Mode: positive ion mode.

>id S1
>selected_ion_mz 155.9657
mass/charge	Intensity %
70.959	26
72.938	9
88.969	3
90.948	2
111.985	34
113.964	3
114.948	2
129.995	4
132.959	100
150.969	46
Likely inorganic or metal-containing ion. Retention time: 12.2 min.

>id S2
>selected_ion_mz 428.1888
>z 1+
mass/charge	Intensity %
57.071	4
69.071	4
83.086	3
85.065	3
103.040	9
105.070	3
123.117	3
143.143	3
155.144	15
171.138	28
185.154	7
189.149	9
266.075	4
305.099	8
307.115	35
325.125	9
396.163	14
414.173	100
Neutral losses: CH4O to 396.163. By mass alone: 155.144 C10H19O+, 103.040 C4H7O3+. Retention time: 12.3 min.

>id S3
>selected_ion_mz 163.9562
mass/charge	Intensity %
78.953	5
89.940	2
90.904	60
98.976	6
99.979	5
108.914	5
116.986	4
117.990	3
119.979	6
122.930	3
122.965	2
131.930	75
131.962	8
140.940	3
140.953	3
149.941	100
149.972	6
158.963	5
Likely inorganic or metal-containing ion. Retention time: 12.2 min.

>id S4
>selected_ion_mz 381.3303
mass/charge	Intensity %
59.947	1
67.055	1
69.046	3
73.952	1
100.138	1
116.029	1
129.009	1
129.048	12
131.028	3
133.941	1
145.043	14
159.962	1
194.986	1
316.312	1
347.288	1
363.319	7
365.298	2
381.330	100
Neutral losses: H2O to 363.319. By mass alone: 69.046 C3H5N2+. Retention time: 12.2 min.

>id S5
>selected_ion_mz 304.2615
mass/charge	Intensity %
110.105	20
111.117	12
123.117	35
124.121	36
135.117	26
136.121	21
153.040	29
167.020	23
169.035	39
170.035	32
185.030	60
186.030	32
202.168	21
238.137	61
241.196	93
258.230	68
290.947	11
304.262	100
By mass alone: 123.117 C9H15+, 111.117 C8H15+. Retention time: 12.3 min.

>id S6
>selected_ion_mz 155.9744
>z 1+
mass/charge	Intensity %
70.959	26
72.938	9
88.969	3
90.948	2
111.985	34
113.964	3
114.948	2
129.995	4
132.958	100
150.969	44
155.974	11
Likely inorganic or metal-containing ion. Retention time: 12.3 min.

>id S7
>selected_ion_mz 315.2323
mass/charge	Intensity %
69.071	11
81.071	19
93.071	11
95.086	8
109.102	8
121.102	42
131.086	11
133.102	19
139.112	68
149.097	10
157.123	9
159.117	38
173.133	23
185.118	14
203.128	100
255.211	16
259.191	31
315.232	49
Composition C21H31O2+; not identified further. Retention time: 12.3 min.
Assigned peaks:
  m/z 69.071 C5H9+
  m/z 81.071 C6H9+
  m/z 93.071 C7H9+
  m/z 95.086 C7H11+
  m/z 109.102 C8H13+
  m/z 121.102 C9H13+ loss of C12H18O2
  m/z 131.086 C10H11+ loss of C11H20O2
  m/z 133.102 C10H13+ loss of C11H18O2
  m/z 139.112 C9H15O+ loss of C12H16O
  m/z 149.097 C10H13O+ loss of C11H18O
  m/z 157.123 C9H17O2+ loss of C12H14
  m/z 159.117 C12H15+ loss of C9H16O2
  m/z 173.133 C13H17+ loss of C8H14O2
  m/z 255.211 C19H27+ loss of C2H4O2
  m/z 315.232 precursor

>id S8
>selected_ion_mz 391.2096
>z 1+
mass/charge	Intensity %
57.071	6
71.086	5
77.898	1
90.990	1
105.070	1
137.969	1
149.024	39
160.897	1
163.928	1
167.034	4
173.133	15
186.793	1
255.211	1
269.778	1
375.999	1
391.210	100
By mass alone: 173.133 C13H17+, 71.086 C5H11+, 57.071 C4H9+. Formula candidates: C20H32NaO6+, score 0.09. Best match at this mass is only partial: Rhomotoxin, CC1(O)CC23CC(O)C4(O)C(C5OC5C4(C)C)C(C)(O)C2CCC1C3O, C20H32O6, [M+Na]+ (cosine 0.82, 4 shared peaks). Retention time: 12.3 min.

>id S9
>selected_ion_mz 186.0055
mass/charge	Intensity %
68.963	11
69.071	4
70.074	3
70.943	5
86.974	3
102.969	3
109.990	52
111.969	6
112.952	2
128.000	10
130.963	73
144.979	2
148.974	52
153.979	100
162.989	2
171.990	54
Likely inorganic or metal-containing ion. Retention time: 12.2 min.

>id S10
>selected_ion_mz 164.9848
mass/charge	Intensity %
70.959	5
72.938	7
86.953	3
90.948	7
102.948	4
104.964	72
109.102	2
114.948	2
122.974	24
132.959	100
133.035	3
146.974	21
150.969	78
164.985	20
Likely inorganic or metal-containing ion. Retention time: 12.2 min.

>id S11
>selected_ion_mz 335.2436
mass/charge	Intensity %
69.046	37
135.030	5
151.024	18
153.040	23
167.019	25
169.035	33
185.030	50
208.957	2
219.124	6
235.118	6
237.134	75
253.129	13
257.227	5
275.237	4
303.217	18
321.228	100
Neutral losses: CH4O to 303.217. By mass alone: 69.046 C3H5N2+. Retention time: 12.3 min.

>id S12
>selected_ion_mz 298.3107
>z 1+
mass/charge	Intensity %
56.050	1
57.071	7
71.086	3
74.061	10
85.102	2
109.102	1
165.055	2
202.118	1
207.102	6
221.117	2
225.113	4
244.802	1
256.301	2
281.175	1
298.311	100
Likely formula C19H39NO ([M+H]+, ion C19H40NO+). Retention time: 12.2 min.
Assigned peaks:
  m/z 56.050 C3H6N+
  m/z 57.071 C4H9+
  m/z 71.086 C5H11+
  m/z 74.061 C3H8NO+
  m/z 85.102 C6H13+
  m/z 109.102 C8H13+ loss of C11H27NO
  m/z 256.301 C17H38N+ loss of C2H2O
  m/z 298.311 precursor

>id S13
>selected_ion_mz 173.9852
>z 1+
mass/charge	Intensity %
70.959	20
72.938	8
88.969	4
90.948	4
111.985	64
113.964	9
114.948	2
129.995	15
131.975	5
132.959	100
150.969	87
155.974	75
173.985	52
Likely inorganic or metal-containing ion. Retention time: 12.3 min.

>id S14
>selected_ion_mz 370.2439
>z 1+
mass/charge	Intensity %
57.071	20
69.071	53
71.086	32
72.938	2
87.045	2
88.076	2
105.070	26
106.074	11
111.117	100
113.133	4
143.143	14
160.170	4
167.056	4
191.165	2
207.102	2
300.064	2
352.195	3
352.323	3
Best ion formula, uncertain: C16H36NO8+. Retention time: 12.2 min.
Assigned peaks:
  m/z 57.071 C4H9+
  m/z 69.071 C5H9+
  m/z 71.086 C5H11+
  m/z 105.070 C8H9+
  m/z 111.117 C8H15+
  m/z 113.133 C8H17+
  m/z 143.143 C9H19O+
  m/z 160.170 C9H22NO+
  m/z 167.056 C5H11O6+

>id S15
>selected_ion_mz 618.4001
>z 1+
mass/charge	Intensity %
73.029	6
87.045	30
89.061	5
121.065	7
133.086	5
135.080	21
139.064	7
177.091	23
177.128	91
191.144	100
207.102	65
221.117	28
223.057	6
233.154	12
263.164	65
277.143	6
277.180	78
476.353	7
Likely formula C35H52O8 ([M+NH4]+, ion C35H56NO8+). Retention time: 12.3 min.
Structure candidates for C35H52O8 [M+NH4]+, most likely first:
  COc1c(C)cc(CCC(=O)OCCOCCOCCOC(=O)CCc2cc(C)c(O)c(C(C)(C)C)c2)cc1C(C)(C)C: 6%
  CCC(C)(C)c1cc(CCC(=O)OCCOCCOCCOC(=O)CCc2cc(C)c(O)c(C(C)(C)C)c2)cc(C)c1O (in silico): 5%
  Cc1cc(CCC(=O)OCCOCCOCCOC(=O)CCc2cc(C(C)(C)C)c(O)c(C)c2C)cc(C(C)(C)C)c1O (in silico): 3%
  other: 86%
Assigned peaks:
  m/z 73.029 C3H5O2+
  m/z 87.045 C4H7O2+
  m/z 121.065 C8H9O+
  m/z 135.080 C9H11O+
  m/z 177.091 C11H13O2+
  m/z 177.128 C12H17O+
  m/z 191.144 C13H19O+
  m/z 207.102 C12H15O3+
  m/z 221.117 C13H17O3+
  m/z 233.154 C15H21O2+
  m/z 263.164 C16H23O3+
  m/z 277.180 C17H25O3+
  m/z 476.353 C32H46NO2+ loss of C3H10O6

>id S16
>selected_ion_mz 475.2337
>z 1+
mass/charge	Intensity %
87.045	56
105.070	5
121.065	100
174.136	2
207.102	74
Best ion formula, uncertain: C26H35O8+. Retention time: 12.2 min.
Structure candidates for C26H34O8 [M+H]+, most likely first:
  Cc1cc(CCC(=O)OCCOCCOCCOC(=O)CCc2ccc(O)c(C)c2)ccc1O: 22%
  COc1ccc(CCC(=O)OCCOCCOCCOC(=O)CCc2ccc(OC)cc2)cc1 (in silico): 5%
  other: 73%
Assigned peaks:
  m/z 87.045 C4H7O2+
  m/z 105.070 C8H9+
  m/z 121.065 C8H9O+
  m/z 207.102 C12H15O3+

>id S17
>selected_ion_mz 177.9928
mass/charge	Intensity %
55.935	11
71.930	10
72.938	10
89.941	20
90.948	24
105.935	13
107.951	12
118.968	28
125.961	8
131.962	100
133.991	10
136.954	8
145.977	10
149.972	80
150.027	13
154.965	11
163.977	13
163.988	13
Likely inorganic or metal-containing ion. Retention time: 12.2 min.

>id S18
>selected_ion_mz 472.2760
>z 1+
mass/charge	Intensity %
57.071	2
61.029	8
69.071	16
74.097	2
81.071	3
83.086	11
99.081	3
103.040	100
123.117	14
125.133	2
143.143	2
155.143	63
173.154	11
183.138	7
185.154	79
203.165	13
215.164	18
Likely formula C20H38O11 ([M+NH4]+, ion C20H42NO11+). Retention time: 12.3 min.
Assigned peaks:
  m/z 61.029 C2H5O2+
  m/z 69.071 C5H9+
  m/z 83.086 C6H11+
  m/z 103.040 C4H7O3+
  m/z 123.117 C9H15+
  m/z 155.143 C10H19O+
  m/z 173.154 C10H21O2+
  m/z 183.138 C11H19O2+
  m/z 185.154 C11H21O2+
  m/z 203.165 C11H23O3+
  m/z 215.164 C12H23O3+

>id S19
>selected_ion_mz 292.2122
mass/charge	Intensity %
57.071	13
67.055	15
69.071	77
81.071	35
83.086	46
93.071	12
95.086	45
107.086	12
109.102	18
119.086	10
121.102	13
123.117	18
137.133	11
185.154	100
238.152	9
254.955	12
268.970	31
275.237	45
Likely formula C14H26O5 ([M+NH4]+, ion C14H30NO5+). Retention time: 12.2 min.
Assigned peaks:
  m/z 57.071 C4H9+
  m/z 67.055 C5H7+
  m/z 69.071 C5H9+
  m/z 81.071 C6H9+
  m/z 83.086 C6H11+
  m/z 93.071 C7H9+ loss of C7H21NO5
  m/z 95.086 C7H11+ loss of C7H19NO5
  m/z 107.086 C8H11+ loss of C6H19NO5
  m/z 109.102 C8H13+ loss of C6H17NO5
  m/z 119.086 C9H11+ loss of C5H19NO5
  m/z 121.102 C9H13+ loss of C5H17NO5
  m/z 123.117 C9H15+ loss of C5H15NO5
  m/z 137.133 C10H17+ loss of C4H13NO5
  m/z 185.154 C11H21O2+ loss of C3H9NO3

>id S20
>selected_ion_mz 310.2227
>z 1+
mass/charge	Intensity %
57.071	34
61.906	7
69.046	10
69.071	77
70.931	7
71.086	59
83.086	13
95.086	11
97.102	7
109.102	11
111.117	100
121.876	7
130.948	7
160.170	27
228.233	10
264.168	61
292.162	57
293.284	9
Best ion formula, uncertain: C14H32NO6+. This ion alone may not settle the call. Retention time: 12.2 min.
Assigned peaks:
  m/z 57.071 C4H9+
  m/z 69.071 C5H9+
  m/z 71.086 C5H11+
  m/z 83.086 C6H11+
  m/z 95.086 C7H11+
  m/z 97.102 C7H13+
  m/z 109.102 C8H13+
  m/z 111.117 C8H15+ loss of C6H17NO6
  m/z 160.170 C9H22NO+ loss of C5H10O5

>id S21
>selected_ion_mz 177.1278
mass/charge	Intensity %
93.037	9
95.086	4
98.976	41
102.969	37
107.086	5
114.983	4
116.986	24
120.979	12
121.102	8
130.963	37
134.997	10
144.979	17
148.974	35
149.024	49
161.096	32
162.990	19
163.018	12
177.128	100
Best ion formula, uncertain: C12H17O+. Much of the strong signal is not assigned to this ion. Retention time: 12.2 min.

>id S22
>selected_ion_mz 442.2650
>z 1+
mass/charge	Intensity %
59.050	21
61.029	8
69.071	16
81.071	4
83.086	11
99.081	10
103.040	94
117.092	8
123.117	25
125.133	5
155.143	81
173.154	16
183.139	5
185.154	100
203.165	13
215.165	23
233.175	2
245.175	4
Likely formula C19H36O10 ([M+NH4]+, ion C19H40NO10+). Retention time: 12.3 min.
Assigned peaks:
  m/z 59.050 C3H7O+
  m/z 61.029 C2H5O2+
  m/z 69.071 C5H9+
  m/z 81.071 C6H9+
  m/z 83.086 C6H11+
  m/z 99.081 C6H11O+
  m/z 103.040 C4H7O3+
  m/z 117.092 C6H13O2+
  m/z 123.117 C9H15+
  m/z 125.133 C9H17+
  m/z 155.143 C10H19O+
  m/z 173.154 C10H21O2+
  m/z 183.139 C11H19O2+
  m/z 185.154 C11H21O2+
  m/z 203.165 C11H23O3+
  m/z 215.165 C12H23O3+

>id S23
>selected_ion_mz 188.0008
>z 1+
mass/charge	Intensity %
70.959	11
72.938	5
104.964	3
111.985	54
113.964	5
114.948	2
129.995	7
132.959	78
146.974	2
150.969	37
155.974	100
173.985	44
Likely inorganic or metal-containing ion. Retention time: 12.3 min.

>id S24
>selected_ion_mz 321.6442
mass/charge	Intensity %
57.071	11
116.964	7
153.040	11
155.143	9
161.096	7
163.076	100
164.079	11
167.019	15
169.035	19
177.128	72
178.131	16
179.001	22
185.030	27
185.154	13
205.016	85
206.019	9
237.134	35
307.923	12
By mass alone: 57.071 C4H9+. Retention time: 12.3 min.

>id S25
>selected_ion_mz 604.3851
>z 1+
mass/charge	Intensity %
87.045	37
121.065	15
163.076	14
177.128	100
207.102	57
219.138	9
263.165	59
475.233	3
Likely Cc1cc(CCC(=O)OCCOCCOCCOC(=O)CCc2cc(C)c(O)c(C(C)(C)C)c2)cc(C(C)(C)C)c1O (C34H50O8, [M+NH4]+). Likely class: Benzene and substituted derivatives. Retention time: 12.3 min.
Structure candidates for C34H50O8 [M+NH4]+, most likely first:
  Cc1cc(CCC(=O)OCCOCCOCCOC(=O)CCc2cc(C)c(O)c(C(C)(C)C)c2)cc(C(C)(C)C)c1O: 73%
  other: 27%
Assigned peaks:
  m/z 87.045 C4H7O2+
  m/z 121.065 C8H9O+
  m/z 163.076 C10H11O2+
  m/z 177.128 C12H17O+
  m/z 207.102 C12H15O3+
  m/z 219.138 C14H19O2+
  m/z 263.165 C16H23O3+

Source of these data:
MS platform: Q Exactive
Run type: blank
Project: Tiny Earth JGI strains Batch 1
